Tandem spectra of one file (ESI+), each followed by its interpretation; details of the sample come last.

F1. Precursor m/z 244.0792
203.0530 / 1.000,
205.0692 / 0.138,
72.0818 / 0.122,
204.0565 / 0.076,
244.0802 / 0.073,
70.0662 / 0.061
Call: Ranked ion formulas (unconfirmed): C14H14NOS+, score 0.44; C8H15NNaO6+, score 0.12. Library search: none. Retention time: 88 s.

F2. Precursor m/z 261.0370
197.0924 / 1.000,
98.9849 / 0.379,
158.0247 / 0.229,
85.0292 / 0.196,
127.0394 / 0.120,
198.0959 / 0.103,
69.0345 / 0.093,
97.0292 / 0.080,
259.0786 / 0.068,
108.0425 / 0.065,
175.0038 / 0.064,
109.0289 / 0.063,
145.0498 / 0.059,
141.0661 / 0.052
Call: Mass differences fit C6H10O5 to 98.9849. Assigned ions: 98.9849 H4O4P+, 85.0292 C4H5O2+. The ion is C6H14O9P+. Some main peaks are unassigned, so the spectrum may be mixed. Retention time: 88 s.

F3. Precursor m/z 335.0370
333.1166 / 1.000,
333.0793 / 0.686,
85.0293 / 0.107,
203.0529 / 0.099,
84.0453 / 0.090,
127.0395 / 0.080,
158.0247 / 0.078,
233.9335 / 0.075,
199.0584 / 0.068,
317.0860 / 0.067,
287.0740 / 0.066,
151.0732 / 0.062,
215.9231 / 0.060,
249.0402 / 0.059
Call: Best ion formula, uncertain: C10H16KO10+. Another ion of the same compound would help confirm this. Some main peaks are unassigned, so the spectrum may be mixed. Retention time: 88 s.

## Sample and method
Organism or sample type: Fusarium fujikuroi
MS platform: Q Exactive
Medium: low-nitrogen ICI medium (6 mM NH4NO3)
Treatment: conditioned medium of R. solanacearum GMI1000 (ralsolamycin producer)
Material: culture extract
Title: Fusarium
Accession: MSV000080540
